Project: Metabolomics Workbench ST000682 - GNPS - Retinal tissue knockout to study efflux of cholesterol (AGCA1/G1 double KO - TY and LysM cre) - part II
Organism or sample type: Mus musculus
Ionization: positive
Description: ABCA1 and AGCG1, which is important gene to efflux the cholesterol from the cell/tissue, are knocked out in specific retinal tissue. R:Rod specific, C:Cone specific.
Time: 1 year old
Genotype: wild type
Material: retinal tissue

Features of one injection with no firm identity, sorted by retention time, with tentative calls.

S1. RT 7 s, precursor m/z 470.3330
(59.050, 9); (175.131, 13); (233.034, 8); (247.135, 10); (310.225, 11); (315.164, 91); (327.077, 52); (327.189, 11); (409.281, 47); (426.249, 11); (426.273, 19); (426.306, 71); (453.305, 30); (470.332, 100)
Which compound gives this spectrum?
Mass differences fit NH3 to 453.305. Small ions: 59.050 C3H7O+.

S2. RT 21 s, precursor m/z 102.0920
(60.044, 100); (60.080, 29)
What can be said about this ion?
Tentative formulas, best first: C5H12NO+ (score 0.28, explains 94%). Small ions: 60.080 C3H10N+, 60.044 C2H6NO+.

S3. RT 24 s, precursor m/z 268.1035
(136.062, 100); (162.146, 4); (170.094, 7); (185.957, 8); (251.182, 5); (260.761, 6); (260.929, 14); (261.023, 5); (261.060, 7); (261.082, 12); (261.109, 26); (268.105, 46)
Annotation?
C10H14N5O4+; most likely C10H13N5O4 as [M+H]+. No structure assigned. This scan alone may not settle the call.
Assigned peaks: 268.105 C10H14N5O4+ precursor | 136.062 C5H6N5+
Possible structures for C10H13N5O4 [M+H]+ (probability): Adenosine, Nc1ncnc2c1ncn2C1OC(CO)C(O)C1O, p=0.31 | something else, p=0.69

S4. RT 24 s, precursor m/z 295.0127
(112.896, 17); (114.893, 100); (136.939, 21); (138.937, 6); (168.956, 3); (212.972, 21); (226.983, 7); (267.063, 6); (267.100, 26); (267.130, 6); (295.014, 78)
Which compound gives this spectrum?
Likely inorganic or metal-containing ion.

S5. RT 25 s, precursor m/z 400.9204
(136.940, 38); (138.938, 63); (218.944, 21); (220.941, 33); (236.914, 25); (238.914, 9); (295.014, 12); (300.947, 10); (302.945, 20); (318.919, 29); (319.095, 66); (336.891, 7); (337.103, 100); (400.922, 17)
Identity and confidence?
Likely inorganic or metal-containing ion.

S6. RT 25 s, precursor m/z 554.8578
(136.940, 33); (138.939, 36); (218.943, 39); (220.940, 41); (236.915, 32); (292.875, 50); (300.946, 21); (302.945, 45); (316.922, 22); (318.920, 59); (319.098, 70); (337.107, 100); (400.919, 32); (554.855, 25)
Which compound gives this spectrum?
Likely inorganic or metal-containing ion.

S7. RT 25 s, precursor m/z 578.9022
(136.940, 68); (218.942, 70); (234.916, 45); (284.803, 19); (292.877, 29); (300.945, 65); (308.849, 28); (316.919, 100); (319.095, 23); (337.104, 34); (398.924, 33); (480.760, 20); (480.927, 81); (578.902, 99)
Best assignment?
Likely inorganic or metal-containing ion.

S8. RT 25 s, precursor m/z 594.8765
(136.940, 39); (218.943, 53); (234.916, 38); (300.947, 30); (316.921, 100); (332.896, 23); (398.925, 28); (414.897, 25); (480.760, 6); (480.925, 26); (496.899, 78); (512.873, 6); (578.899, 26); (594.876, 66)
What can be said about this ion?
Likely inorganic or metal-containing ion.

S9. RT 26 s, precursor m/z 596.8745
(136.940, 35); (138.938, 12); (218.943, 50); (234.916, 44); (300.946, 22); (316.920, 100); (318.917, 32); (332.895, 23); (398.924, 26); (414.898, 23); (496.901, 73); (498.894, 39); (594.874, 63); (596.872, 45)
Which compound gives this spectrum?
Likely inorganic or metal-containing ion.

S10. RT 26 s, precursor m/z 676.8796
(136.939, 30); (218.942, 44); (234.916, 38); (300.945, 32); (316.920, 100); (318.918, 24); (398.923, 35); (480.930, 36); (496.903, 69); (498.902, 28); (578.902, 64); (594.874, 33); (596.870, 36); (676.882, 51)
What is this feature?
Likely inorganic or metal-containing ion.

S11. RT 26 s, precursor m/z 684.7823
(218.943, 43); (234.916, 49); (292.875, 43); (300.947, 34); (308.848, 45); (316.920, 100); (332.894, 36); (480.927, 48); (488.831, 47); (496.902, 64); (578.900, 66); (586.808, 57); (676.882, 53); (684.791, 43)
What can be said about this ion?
Likely inorganic or metal-containing ion.

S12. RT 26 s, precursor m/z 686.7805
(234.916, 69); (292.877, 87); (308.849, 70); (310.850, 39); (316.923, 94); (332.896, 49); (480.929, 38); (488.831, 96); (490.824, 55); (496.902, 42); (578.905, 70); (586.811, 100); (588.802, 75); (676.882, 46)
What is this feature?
Likely inorganic or metal-containing ion.

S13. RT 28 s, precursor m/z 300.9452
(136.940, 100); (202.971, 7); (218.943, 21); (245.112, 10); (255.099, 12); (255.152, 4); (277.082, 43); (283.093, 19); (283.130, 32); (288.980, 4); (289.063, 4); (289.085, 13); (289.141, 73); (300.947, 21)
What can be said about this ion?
Probably not a sample metabolite as such: salt cluster ion, C4H9O8PNa2K+.

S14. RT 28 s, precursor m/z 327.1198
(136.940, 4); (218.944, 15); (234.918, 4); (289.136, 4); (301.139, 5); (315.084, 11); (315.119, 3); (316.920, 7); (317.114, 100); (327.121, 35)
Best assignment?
Tentative composition C17H20NaO5+. This scan alone may not settle the call. Some main peaks are unassigned, so the spectrum may be mixed.

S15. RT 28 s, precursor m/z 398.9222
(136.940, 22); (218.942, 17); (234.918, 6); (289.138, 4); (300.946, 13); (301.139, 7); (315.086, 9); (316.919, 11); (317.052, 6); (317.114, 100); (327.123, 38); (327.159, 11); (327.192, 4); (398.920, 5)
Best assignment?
Likely inorganic or metal-containing ion. This scan alone may not settle the call.

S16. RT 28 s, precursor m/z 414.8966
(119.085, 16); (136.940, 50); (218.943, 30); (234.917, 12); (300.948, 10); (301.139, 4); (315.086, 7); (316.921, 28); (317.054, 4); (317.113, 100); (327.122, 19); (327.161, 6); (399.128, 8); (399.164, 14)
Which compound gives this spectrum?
Likely inorganic or metal-containing ion. This scan alone may not settle the call.

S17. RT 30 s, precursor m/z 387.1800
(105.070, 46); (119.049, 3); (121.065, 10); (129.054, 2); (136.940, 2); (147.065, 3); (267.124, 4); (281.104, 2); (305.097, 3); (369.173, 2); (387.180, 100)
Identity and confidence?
C22H27O6+; most likely C22H26O6 as [M+H]+. No structure assigned.
Assigned peaks: 387.180 C22H27O6+ precursor | 281.104 C14H17O6+ | 267.124 C14H19O5+ | 147.065 C6H11O4+ | 121.065 C8H9O+ | 119.049 C8H7O+ | 105.070 C8H9+
Possible structures for C22H26O6 [M+H]+ (probability): Cc1ccc(C2OC3COC(c4ccc(C)cc4)OC3C(C(O)CO)O2)cc1, p=0.51 | Cc1ccc(C2OCC(C3OC(c4ccc(C)cc4)OC3C(O)CO)O2)cc1, p=0.05 | Cc1ccc(C2OCC(C(O)C(O)C3COC(c4ccc(C)cc4)O3)O2)cc1, p=0.04 | something else, p=0.40

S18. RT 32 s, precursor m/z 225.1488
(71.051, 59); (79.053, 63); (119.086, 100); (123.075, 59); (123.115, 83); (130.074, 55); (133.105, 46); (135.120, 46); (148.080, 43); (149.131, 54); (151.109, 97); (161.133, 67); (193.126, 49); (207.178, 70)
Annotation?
Mass differences fit CH2O2 + H2O to 161.133. Small ions: 161.133 C12H17+, 119.086 C9H11+.

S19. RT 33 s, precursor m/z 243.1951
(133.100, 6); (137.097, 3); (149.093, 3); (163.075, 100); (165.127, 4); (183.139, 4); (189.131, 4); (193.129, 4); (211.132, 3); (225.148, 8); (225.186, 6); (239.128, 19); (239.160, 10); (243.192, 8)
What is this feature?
Tentative composition C14H27O3+. This scan alone may not settle the call. Some main peaks are unassigned, so the spectrum may be mixed.

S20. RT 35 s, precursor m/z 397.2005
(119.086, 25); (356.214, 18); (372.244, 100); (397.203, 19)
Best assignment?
Tentative composition C24H29O5+. This scan alone may not settle the call. Some main peaks are unassigned, so the spectrum may be mixed.

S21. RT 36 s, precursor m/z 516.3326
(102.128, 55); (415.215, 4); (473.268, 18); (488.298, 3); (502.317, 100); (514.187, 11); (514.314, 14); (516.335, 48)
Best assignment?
Tentative formulas, best first: C30H46NO6+ (score 0.57, explains 48%). Under C30H46NO6+: peaks explained: 502.317 C29H44NO6+, 102.128 C6H16N+.

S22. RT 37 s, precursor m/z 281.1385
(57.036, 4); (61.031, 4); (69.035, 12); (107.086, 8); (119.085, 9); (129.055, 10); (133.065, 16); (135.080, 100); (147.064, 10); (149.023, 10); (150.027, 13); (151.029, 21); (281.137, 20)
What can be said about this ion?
C15H21O5+; most likely C15H20O5 as [M+H]+. No structure assigned.
Assigned peaks: 281.137 C15H21O5+ precursor | 149.023 C8H5O3+ | 135.080 C9H11O+ | 133.065 C9H9O+ | 129.055 C6H9O3+ | 119.085 C9H11+ | 107.086 C8H11+

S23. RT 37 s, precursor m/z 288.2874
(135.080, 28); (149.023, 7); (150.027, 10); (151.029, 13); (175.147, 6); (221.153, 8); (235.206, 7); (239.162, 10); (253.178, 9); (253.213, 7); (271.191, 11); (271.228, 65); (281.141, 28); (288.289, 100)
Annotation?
No annotation.

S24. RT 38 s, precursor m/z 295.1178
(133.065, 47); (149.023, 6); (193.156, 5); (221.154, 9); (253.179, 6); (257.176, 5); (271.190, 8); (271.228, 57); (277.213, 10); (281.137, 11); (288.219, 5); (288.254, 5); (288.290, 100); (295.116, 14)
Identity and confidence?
The ion is C15H19O6+. This scan alone may not settle the call. Some main peaks are unassigned, so the spectrum may be mixed.

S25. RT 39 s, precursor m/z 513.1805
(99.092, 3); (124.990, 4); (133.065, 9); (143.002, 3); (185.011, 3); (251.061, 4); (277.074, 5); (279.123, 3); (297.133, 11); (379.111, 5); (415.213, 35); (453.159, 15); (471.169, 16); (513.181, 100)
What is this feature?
Tentative formulas, best first: C25H29N4O6S+ (score 0.09, explains 94%). Mass differences fit C2H2O to 471.169, C2H4O2 to 453.159. Small ions: 99.092 C5H11N2+.

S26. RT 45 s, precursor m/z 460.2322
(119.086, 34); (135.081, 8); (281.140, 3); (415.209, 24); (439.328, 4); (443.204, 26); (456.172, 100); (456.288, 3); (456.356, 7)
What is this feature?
The ion is C25H34NO7+. This scan alone may not settle the call.

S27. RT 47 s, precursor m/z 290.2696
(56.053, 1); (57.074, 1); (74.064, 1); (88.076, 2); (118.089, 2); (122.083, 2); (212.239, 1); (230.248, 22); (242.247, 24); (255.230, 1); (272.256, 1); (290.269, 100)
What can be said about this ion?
The ion is C16H36NO3+. This scan alone may not settle the call.
Assigned peaks: 290.269 C16H36NO3+ precursor | 242.247 C15H32NO+ (CH4O2 lost) | 230.248 C14H32NO+ (C2H4O2 lost) | 88.076 C4H10NO+
Possible structures for C16H35NO3 [M+H]+ (probability): N,N-bis(2-hydroxyethyl)dodecan-1-amine oxide, CCCCCCCCCCCC[N+]([O-])(CCO)CCO, p=0.30 | something else, p=0.70

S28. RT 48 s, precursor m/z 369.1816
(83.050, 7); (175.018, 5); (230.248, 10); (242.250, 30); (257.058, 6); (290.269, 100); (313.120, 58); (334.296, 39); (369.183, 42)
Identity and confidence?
Tentative composition C21H25N2O4+. This scan alone may not settle the call. Some main peaks are unassigned, so the spectrum may be mixed.

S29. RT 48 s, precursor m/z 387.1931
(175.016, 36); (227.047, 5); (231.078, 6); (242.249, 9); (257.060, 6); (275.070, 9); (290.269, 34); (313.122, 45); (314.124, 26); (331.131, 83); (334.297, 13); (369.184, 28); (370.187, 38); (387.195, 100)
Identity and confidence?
Mass differences fit H2O to 369.184, C4H8 to 331.131.
